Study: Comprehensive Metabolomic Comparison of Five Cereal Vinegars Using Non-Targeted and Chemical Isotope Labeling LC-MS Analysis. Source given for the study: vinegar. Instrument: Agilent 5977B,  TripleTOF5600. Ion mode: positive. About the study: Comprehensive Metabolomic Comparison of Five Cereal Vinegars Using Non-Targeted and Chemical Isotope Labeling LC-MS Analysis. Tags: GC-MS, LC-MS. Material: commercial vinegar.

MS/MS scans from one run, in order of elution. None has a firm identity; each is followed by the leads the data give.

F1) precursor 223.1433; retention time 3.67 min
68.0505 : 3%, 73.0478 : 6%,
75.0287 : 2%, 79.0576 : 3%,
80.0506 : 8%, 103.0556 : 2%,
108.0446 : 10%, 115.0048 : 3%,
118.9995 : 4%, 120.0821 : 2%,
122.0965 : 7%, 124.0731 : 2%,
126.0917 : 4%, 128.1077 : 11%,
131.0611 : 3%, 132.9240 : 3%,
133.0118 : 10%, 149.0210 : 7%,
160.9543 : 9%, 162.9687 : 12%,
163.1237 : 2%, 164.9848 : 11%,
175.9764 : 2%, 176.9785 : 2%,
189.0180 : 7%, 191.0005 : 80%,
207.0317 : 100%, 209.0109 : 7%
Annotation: Small ions: 128.1077 C7H14NO+, 122.0965 C8H12N+, 80.0506 C5H6N+. Formula: undetermined. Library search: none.

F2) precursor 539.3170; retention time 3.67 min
70.0668 : 14%, 72.0812 : 3%,
130.0503 : 8% = C5H8NO3+, 147.0757 : 19% = C5H11N2O3+,
169.1324 : 14%, 197.1281 : 21% = C10H17N2O2+,
227.1017 : 8% = C10H15N2O4+, 244.1290 : 100% = C10H18N3O4+,
278.1876 : 2%, 296.1993 : 5%,
343.1951 : 9%, 393.2476 : 3%,
440.2488 : 6% = C20H34N5O6+ (loss of C5H9NO), 539.3162 : 79% = C25H43N6O7+ (precursor)
Annotation: [M+H]+ of C25H42N6O7; a weak lead is CC(C)C(N)C(=O)N1CCCC1C(=O)NC(C(=O)N1CCCC1C(=O)NC(CCC(N)=O)C(=O)O)C(C)C or something close to it. Class: Carboxylic acids and derivatives. Confidence 0.63.
Structure candidates for C25H42N6O7 [M+H]+, most likely first: 63% CC(C)C(N)C(=O)N1CCCC1C(=O)NC(C(=O)N1CCCC1C(=O)NC(CCC(N)=O)C(=O)O)C(C)C | 37% not listed

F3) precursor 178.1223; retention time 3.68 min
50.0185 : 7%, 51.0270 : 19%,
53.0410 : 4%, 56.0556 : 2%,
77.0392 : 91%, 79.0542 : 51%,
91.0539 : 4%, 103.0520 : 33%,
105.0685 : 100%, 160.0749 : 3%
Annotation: Small ions: 79.0542 C6H7+, 77.0392 C6H5+. Formula: undetermined. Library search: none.

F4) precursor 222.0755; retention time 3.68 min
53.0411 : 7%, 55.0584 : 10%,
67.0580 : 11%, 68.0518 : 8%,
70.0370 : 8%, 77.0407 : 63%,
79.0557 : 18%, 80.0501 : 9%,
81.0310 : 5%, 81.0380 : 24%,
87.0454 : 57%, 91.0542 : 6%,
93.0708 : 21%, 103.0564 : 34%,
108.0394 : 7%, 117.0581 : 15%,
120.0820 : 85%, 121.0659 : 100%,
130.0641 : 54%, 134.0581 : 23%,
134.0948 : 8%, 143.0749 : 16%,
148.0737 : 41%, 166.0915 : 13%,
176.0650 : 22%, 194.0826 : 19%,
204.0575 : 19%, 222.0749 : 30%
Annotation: Likely formula C11H11NO4 ([M+H]+, ion C11H12NO4+).

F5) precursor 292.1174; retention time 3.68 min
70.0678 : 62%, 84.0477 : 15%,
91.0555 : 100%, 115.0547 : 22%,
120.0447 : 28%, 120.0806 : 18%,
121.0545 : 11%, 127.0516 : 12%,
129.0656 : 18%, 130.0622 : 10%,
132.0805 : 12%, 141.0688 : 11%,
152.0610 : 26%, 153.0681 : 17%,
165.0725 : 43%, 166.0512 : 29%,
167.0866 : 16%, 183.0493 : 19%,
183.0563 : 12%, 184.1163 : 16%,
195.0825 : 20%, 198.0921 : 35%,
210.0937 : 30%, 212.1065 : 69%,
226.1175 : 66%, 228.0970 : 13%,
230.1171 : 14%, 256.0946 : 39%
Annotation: Small ions: 132.0805 C9H10N+, 129.0656 C5H9N2O2+, 120.0806 C8H10N+, 115.0547 C9H7+. Commonly read as 120.0806 (phenylalanine immonium), though other structures fit. Formula: undetermined. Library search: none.

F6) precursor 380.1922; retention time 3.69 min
70.0660 : 2%, 83.0571 : 3%,
84.0473 : 8%, 108.0443 : 3%,
110.0704 : 40% = C5H8N3+, 120.0831 : 2%,
131.9925 : 2%, 134.0589 : 3%,
136.0713 : 5% = C3H10N3O3+, 148.0893 : 9%,
164.0376 : 4%, 166.0583 : 10%,
176.0832 : 68%, 189.0647 : 4%,
201.0618 : 3%, 204.0755 : 8% = C10H10N3O2+,
216.0596 : 3%, 220.0044 : 3%,
221.0632 : 3%, 221.1007 : 100%,
232.0695 : 3%, 241.0937 : 4% = C9H13N4O4+,
243.1678 : 3%, 249.0986 : 90% = C11H13N4O3+,
267.1109 : 9%, 362.1786 : 6%,
362.2194 : 4%, 380.1935 : 64% = C17H26N5O5+ (precursor)
Annotation: Best ion formula, uncertain: C17H26N5O5+. Confidence 0.80.

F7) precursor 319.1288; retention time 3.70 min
86.0960 : 6% = C5H12N+, 140.0490 : 14% = C10H6N+,
154.0667 : 14%, 169.0535 : 8%,
169.0797 : 8%, 171.0818 : 13% = C12H11O+,
181.0717 : 16%, 181.0822 : 21% = C5H13N2O5+,
182.0841 : 100% = C12H10N2+•, 183.0935 : 6%,
193.0750 : 7% = C13H9N2+, 195.0885 : 20% = C10H13NO3+•,
196.0782 : 6%, 197.0756 : 15%,
209.0680 : 12% = C10H11NO4+•, 211.0857 : 99% = C13H11N2O+,
219.0873 : 9%, 223.0904 : 12%,
229.1332 : 11% = C14H17N2O+ (loss of C2H2O4), 237.1057 : 9%,
241.0997 : 27%, 247.0863 : 18% = C16H11N2O+ (loss of H8O4),
247.1063 : 6% = C13H15N2O3+ (loss of C3H4O2), 265.0963 : 6% = C16H13N2O2+ (loss of 3 H2O),
283.1097 : 7% = C16H15N2O3+ (loss of 2 H2O), 291.1646 : 11%,
301.1259 : 22%, 319.1296 : 78% = C16H19N2O5+ (precursor)
Annotation: Best ion formula, uncertain: C16H19N2O5+. Confidence 0.54.
Structure candidates for C16H18N2O5 [M+H]+, most likely first: 10% OCc1cc2c([nH]c3ccccc32)c(C(O)C(O)C(O)CO)n1 | 3% 1-(9H-pyrido[3,4-b]indol-1-yl)pentane-1,2,3,4,5-pentol, OCC(O)C(O)C(O)C(O)c1nccc2c1[nH]c1ccccc12 (in silico) | 87% not listed

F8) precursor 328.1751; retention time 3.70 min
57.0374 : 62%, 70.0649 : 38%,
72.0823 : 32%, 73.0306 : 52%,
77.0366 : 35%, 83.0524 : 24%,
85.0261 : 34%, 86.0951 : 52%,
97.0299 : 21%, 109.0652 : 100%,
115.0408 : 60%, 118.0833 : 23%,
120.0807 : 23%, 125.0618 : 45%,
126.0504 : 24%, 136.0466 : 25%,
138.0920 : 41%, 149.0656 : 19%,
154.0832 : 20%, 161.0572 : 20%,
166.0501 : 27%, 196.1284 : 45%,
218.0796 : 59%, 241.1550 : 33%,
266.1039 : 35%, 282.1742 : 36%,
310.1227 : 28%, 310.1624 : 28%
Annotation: Small ions: 138.0920 C8H12NO+, 120.0807 C8H10N+, 70.0649 C4H8N+. Commonly read as 120.0807 (phenylalanine immonium), 70.0649 (proline immonium), though other structures fit. Formula: undetermined. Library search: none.

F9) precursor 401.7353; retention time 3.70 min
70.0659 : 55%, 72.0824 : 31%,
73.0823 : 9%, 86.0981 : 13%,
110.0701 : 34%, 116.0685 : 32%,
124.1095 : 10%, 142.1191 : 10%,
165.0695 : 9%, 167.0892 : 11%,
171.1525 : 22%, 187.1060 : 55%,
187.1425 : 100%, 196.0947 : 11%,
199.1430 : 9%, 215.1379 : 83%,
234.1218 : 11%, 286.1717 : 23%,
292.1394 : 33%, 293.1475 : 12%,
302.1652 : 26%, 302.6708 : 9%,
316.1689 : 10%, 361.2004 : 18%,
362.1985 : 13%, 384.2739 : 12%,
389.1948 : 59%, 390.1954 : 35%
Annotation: Small ions: 70.0659 C4H8N+. Commonly read as 70.0659 (proline immonium), though other structures fit. Formula: undetermined. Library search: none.

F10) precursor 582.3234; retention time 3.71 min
70.0667 : 8%, 84.0476 : 1%,
115.0883 : 3%, 129.0645 : 3%,
130.0490 : 3% = C5H8NO3+, 147.0749 : 8%,
198.1225 : 6%, 210.1157 : 2%,
211.1395 : 3% = C6H19N4O4+, 214.1574 : 2%,
226.1178 : 46% = C10H16N3O3+, 227.0989 : 1%,
240.1060 : 2%, 244.1292 : 54%,
311.2079 : 4%, 339.2015 : 45%,
351.1256 : 2% = C10H19N6O8+, 351.1430 : 2%,
357.2120 : 11%, 367.1974 : 2%,
368.1473 : 3% = C16H22N3O7+, 368.1636 : 2%,
436.2525 : 3%, 467.2158 : 2% = C21H31N4O8+,
547.3015 : 1%, 565.3065 : 2%,
580.4675 : 4%, 582.3205 : 100% = C26H44N7O8+ (precursor)
Annotation: Best ion formula, uncertain: C26H44N7O8+. Confidence 0.52.

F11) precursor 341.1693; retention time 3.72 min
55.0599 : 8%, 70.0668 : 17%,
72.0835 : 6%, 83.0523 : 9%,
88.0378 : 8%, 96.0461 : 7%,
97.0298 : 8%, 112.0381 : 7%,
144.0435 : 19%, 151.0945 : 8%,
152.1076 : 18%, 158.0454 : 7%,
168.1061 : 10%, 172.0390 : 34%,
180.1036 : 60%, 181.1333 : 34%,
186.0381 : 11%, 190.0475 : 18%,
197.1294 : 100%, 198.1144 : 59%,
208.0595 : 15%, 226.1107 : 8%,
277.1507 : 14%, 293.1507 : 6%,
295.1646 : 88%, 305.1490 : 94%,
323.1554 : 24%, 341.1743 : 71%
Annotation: Losses from the precursor: 2 H2O to 305.1490, CH2O2 to 295.1646. Ranked ion formulas (unconfirmed): C16H25N2O6+, score 0.77. If right, neutral C16H24N2O6, [M+H]+. Under C16H25N2O6+: main product ions: 305.1490 C16H21N2O4+, 295.1646 C15H23N2O4+, 293.1507 C15H21N2O4+, 208.0595 C10H10NO4+, 197.1294 C10H17N2O2+, 181.1333 C10H17N2O+, 172.0390 C10H6NO2+, 158.0454 C6H8NO4+, 152.1076 C9H14NO+, 144.0435 C9H6NO+. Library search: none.

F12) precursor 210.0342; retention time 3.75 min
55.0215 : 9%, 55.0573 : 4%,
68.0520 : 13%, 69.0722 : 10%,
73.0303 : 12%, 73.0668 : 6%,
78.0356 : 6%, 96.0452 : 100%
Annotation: Small ions: 96.0452 C5H6NO+. Ranked ion formulas (unconfirmed): C8H8N3O2S+, score 0.09. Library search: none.

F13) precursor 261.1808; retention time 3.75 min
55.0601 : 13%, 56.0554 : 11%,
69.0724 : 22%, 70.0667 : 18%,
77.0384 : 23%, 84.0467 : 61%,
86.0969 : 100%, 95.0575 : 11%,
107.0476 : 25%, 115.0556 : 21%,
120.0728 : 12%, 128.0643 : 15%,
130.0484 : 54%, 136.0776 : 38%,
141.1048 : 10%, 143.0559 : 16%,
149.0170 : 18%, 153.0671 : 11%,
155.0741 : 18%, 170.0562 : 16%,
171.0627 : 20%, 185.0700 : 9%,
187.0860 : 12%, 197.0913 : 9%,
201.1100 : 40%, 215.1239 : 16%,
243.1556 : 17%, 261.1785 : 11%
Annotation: Small ions: 86.0969 C5H12N+. Commonly read as 86.0969 (leucine or isoleucine immonium), though other structures fit. Formula: undetermined. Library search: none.

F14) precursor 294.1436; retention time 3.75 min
93.0703 : 3%, 101.0705 : 22% = C4H9N2O+,
103.0545 : 11% = C8H7+, 120.0808 : 100% = C8H10N+,
129.0670 : 7% = C5H9N2O2+, 131.0480 : 4%,
149.0607 : 3%, 166.0853 : 43% = C9H12NO2+,
177.1011 : 2%, 237.1241 : 3%
Annotation: [M+H]+ of C14H19N3O4; probably Ala-Gly-Phe, CC(N)C(=O)NCC(=O)NC(Cc1ccccc1)C(=O)O or a near isomer. Class: Polypeptides. Confidence 0.74.
Structure candidates for C14H19N3O4 [M+H]+, most likely first: 74% Ala-Gly-Phe, CC(N)C(=O)NCC(=O)NC(Cc1ccccc1)C(=O)O | 26% not listed

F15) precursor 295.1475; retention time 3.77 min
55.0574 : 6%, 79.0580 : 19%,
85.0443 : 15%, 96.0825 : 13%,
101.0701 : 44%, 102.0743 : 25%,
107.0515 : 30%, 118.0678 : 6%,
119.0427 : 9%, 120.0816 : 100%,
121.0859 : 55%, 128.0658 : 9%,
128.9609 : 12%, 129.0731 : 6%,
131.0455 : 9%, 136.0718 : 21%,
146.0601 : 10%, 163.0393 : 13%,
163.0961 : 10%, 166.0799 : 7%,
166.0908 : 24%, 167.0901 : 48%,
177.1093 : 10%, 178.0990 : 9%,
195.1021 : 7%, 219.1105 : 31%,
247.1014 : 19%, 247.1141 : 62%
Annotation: [M+H]+ of C14H19N3O4; a weak lead is Ala-Gly-Phe, CC(N)C(=O)NCC(=O)NC(Cc1ccccc1)C(=O)O or something close to it. The selected precursor is its M+1 isotope peak. Confidence 0.63.

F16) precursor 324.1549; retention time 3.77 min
60.0466 : 22%, 70.0722 : 11%,
77.0401 : 5%, 87.0565 : 15% = C3H7N2O+,
91.0559 : 5%, 103.0534 : 18% = C8H7+,
113.9321 : 5%, 120.0804 : 100% = C8H10N+,
126.9506 : 5%, 131.0503 : 6% = C9H7O+,
131.0784 : 71%, 136.0743 : 6%,
157.0740 : 6%, 159.0749 : 21%,
162.0906 : 15% = C10H12NO+, 165.0683 : 4%,
166.0842 : 70%, 167.1172 : 10% = C9H15N2O+,
168.0983 : 6% = C4H14N3O4+, 191.0996 : 6%,
191.1147 : 5%, 213.1124 : 10% = C11H17O4+,
237.1230 : 12% = C12H17N2O3+ (loss of C3H5NO2), 260.1325 : 5%,
289.1139 : 4%, 296.1899 : 4%,
306.1625 : 8%, 324.1563 : 22% = C15H22N3O5+ (precursor)
Annotation: [M+H]+ of C15H21N3O5; a weak lead is Ser-Ala-Phe, CC(NC(=O)C(N)CO)C(=O)NC(Cc1ccccc1)C(=O)O or something close to it. Class: Polypeptides. Confidence 0.63.
Structure candidates for C15H21N3O5 [M+H]+, most likely first: 63% Ser-Ala-Phe, CC(NC(=O)C(N)CO)C(=O)NC(Cc1ccccc1)C(=O)O | 37% not listed

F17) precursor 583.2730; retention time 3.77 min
70.0658 : 16% = C4H8N+, 72.0844 : 4%,
84.0458 : 3%, 128.0689 : 7%,
129.0686 : 3%, 130.0450 : 3%,
209.0915 : 4% = C10H13N2O3+, 213.1193 : 7% = C5H17N4O5+,
226.1132 : 9% = C5H16N5O5+, 227.1086 : 8%,
227.1253 : 2%, 240.0965 : 13%,
244.1267 : 6% = C5H18N5O6+, 245.1097 : 100% = C5H17N4O7+,
263.1377 : 18%, 298.1776 : 2%,
311.1497 : 3%, 321.1408 : 16% = C11H21N4O7+,
322.1017 : 2%, 338.1411 : 4%,
339.1726 : 8%, 340.1883 : 5%,
340.2132 : 3%, 468.2449 : 5% = C21H34N5O7+,
565.2665 : 4%, 583.2695 : 7% = C25H39N6O10+ (precursor)
Annotation: Best ion formula, uncertain: C25H39N6O10+. Confidence 0.54.

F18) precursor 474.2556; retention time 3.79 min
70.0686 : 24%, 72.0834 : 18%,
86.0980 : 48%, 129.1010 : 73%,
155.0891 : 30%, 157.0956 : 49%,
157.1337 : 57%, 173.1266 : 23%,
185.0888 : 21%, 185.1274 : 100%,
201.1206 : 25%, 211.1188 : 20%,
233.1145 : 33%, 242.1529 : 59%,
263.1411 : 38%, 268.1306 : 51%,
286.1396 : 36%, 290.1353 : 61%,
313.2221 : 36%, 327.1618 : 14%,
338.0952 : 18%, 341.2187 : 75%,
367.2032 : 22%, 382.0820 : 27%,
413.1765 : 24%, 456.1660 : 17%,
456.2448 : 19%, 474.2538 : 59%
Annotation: Losses from the precursor: H2O to 456.2448. Formula: undetermined. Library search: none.

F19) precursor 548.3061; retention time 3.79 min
70.0673 : 26%, 127.0870 : 4% = C6H11N2O+,
144.1042 : 3%, 155.0810 : 7% = C7H11N2O2+,
189.1185 : 3%, 213.1266 : 6% = C15H17O+,
237.1411 : 2%, 259.1013 : 5%,
263.1392 : 99% = C14H19N2O3+, 285.1210 : 9%,
286.1263 : 5%, 286.1390 : 5% = C12H20N3O5+,
286.1729 : 100% = C8H24N5O6+, 316.1082 : 5%,
336.1868 : 2%, 336.2006 : 3%,
358.1482 : 2%, 415.2672 : 2%,
548.2996 : 8%
Annotation: Likely formula C27H41N5O7 ([M+H]+, ion C27H42N5O7+). Confidence 0.86.
